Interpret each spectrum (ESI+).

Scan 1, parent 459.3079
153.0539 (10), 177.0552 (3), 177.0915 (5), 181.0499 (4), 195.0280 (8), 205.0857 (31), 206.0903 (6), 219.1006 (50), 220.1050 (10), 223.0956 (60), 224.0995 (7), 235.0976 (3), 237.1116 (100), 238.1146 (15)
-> Best ion formula, uncertain: C28H43O5+. (p = 0.82). It comes off at 468 s.
Annotated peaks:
- 153.0539: C8H9O3+
- 177.0915: C11H13O2+
- 181.0499: C9H9O4+
- 195.0280: C9H7O5+
- 205.0857: C12H13O3+
- 219.1006: C13H15O3+
- 223.0956: C12H15O4+
- 237.1116: C13H17O4+

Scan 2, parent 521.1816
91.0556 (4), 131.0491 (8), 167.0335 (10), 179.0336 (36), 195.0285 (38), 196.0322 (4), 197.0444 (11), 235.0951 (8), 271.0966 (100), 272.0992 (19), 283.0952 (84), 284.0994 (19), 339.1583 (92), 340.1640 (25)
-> Best ion formula, uncertain: C29H29O9+. (p = 0.76). It comes off at 458 s.
Annotated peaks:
- 131.0491: C9H7O+
- 167.0335: C8H7O4+
- 179.0336: C9H7O4+
- 195.0285: C9H7O5+
- 197.0444: C9H9O5+
- 235.0951: C13H15O4+
- 271.0966: C16H15O4+
- 283.0952: C17H15O4+
- 339.1583: C21H23O4+

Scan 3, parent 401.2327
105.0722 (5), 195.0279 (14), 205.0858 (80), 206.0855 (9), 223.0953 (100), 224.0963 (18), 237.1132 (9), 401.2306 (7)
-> Best ion formula, uncertain: C24H33O5+. (p = 0.66). It comes off at 465 s.
Annotated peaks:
- 195.0279: C9H7O5+
- 205.0858: C12H13O3+
- 223.0953: C12H15O4+
- 401.2306: precursor

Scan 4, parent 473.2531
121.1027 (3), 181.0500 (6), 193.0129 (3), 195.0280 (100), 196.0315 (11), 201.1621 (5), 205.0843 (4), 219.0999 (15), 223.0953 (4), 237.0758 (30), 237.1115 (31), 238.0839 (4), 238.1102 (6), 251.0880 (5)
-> C27H37O7+; most likely C27H36O7 as [M+H]+. No structure assigned. (p = 0.77). It comes off at 449 s.
Structure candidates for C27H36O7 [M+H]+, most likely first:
- CC(=O)CCC1C(C2C(=O)CCC2C(CC(C)C)c2c(O)c(C=O)c(O)c(C=O)c2O)C1(C)C 0.21
- CC(=O)CCC1C(C2C(=O)CCC2(C)C(c2c(O)c(C=O)c(O)c(C=O)c2O)C(C)C)C1(C)C 0.11
- not listed 0.68
Annotated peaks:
- 181.0500: C9H9O4+
- 195.0280: C9H7O5+
- 237.0758: C12H13O5+
- 237.1115: C13H17O4+

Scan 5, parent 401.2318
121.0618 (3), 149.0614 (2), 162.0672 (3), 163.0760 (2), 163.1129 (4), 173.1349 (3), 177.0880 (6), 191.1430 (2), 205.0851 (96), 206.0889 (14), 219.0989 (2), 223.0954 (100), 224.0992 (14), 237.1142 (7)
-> Best ion formula, uncertain: C24H33O5+. (p = 0.66). It comes off at 462 s.
Annotated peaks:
- 205.0851: C12H13O3+
- 223.0954: C12H15O4+

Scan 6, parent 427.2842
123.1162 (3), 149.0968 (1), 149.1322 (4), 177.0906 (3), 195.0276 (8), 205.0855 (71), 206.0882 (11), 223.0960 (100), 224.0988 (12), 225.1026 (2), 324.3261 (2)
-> Best ion formula, uncertain: C27H39O4+. (p = 0.72). It comes off at 456 s.
Annotated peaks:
- 149.1322: C11H17+
- 205.0855: C12H13O3+
- 223.0960: C12H15O4+

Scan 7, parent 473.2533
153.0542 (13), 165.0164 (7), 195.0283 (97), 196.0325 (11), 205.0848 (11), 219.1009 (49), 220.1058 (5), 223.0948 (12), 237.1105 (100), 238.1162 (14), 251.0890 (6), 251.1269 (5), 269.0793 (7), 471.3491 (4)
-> C27H37O7+; most likely C27H36O7 as [M+H]+. No structure assigned. This scan alone may not settle the call. (p = 0.74). It comes off at 470 s.
Structure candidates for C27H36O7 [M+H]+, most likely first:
- CC(=O)CCC1C(C2C(=O)CCC2C(CC(C)C)c2c(O)c(C=O)c(O)c(C=O)c2O)C1(C)C 0.15
- CC(=O)CCC1C(C2C(=O)CCC2(C)C(c2c(O)c(C=O)c(O)c(C=O)c2O)C(C)C)C1(C)C 0.08
- not listed 0.77
Annotated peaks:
- 153.0542: C8H9O3+
- 195.0283: C9H7O5+
- 205.0848: C12H13O3+
- 219.1009: C13H15O3+
- 251.1269: C14H19O4+
- 269.0793: C16H13O4+

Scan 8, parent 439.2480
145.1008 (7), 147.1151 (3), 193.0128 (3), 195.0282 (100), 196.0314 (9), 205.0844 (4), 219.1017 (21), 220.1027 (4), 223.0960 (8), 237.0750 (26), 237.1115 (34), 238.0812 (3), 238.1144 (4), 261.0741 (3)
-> Best ion formula, uncertain: C27H35O5+. (p = 0.85). It comes off at 461 s.
Annotated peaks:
- 145.1008: C11H13+
- 195.0282: C9H7O5+
- 219.1017: C13H15O3+
- 223.0960: C12H15O4+
- 237.0750: C12H13O5+
- 237.1115: C13H17O4+

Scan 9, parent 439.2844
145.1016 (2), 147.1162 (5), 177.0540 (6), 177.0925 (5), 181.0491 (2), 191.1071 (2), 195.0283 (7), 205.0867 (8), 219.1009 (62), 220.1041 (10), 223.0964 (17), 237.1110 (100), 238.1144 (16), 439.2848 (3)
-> Best ion formula, uncertain: C28H39O4+. Another ion of the same compound would help confirm this. (p = 0.88). It comes off at 447 s.
Annotated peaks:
- 147.1162: C11H15+
- 177.0540: C10H9O3+
- 219.1009: C13H15O3+
- 223.0964: C12H15O4+
- 237.1110: C13H17O4+
- 439.2848: precursor

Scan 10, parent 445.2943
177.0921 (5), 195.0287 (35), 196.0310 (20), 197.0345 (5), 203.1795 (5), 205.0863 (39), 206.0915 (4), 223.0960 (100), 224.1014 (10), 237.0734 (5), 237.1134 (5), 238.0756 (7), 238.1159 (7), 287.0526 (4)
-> Best ion formula, uncertain: C27H41O5+. Another ion of the same compound would help confirm this. (p = 0.58). It comes off at 461 s.
Annotated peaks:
- 195.0287: C9H7O5+
- 203.1795: C15H23+
- 205.0863: C12H13O3+
- 223.0960: C12H15O4+

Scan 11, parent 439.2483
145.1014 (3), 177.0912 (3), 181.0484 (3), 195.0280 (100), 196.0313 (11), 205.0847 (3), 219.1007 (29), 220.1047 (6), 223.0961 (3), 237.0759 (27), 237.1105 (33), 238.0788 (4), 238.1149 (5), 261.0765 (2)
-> Best ion formula, uncertain: C27H35O5+. (p = 0.85). It comes off at 458 s.
Annotated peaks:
- 195.0280: C9H7O5+
- 219.1007: C13H15O3+
- 237.0759: C12H13O5+

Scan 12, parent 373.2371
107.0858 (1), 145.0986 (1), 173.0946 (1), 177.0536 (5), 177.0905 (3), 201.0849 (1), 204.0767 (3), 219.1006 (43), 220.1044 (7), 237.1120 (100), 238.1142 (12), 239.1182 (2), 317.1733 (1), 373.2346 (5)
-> C23H33O4+; most likely C23H32O4 as [M+H]+. No structure assigned. (p = 0.76). It comes off at 465 s.
Annotated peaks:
- 177.0536: C10H9O3+
- 219.1006: C13H15O3+
- 237.1120: C13H17O4+
- 373.2346: precursor

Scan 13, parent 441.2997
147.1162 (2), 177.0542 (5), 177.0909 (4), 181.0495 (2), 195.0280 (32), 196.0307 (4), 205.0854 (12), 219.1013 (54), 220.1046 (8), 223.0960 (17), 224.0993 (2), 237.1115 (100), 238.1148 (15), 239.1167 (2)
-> Best ion formula, uncertain: C28H41O4+. Another ion of the same compound would help confirm this. (p = 0.80). It comes off at 466 s.
Annotated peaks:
- 177.0542: C10H9O3+
- 177.0909: C11H13O2+
- 205.0854: C12H13O3+
- 219.1013: C13H15O3+
- 223.0960: C12H15O4+
- 237.1115: C13H17O4+

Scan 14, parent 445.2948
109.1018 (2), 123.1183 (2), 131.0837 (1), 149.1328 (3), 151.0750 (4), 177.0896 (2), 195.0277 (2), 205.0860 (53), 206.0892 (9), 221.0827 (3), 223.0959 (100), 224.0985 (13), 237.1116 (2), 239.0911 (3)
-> Best ion formula, uncertain: C27H41O5+. Another ion of the same compound would help confirm this. (p = 0.55). It comes off at 454 s.
Annotated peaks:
- 205.0860: C12H13O3+
- 223.0959: C12H15O4+

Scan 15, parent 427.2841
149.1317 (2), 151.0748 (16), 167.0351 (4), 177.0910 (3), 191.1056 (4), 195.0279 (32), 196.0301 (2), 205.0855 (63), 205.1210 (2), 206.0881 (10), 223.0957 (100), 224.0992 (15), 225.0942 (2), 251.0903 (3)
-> Best ion formula, uncertain: C27H39O4+. (p = 0.72). It comes off at 453 s.
Annotated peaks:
- 151.0748: C9H11O2+
- 205.0855: C12H13O3+
- 223.0957: C12H15O4+

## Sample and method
Source given for the study: food metagenome
Instrument: maXis
Study design: Global FoodOmics survey of fruit and vegetable metabolomes from many different foods, extracted with ethanol and profiled by untargeted LC-MS/MS. Each food item is a separate sample, with blanks and a standard mix as controls.
Preparation in this study: Standard ethanol extraction; C18 reversed-phase UHPLC; Bruker maXis Impact QTOF, positive polarity data-dependent LC-MS/MS.
Run details: method: dilution 1x; treatment: raw; extract: ethanol; material: Red Guava
Dataset: GFOP - Food - Plate16 fruit/veg
Repository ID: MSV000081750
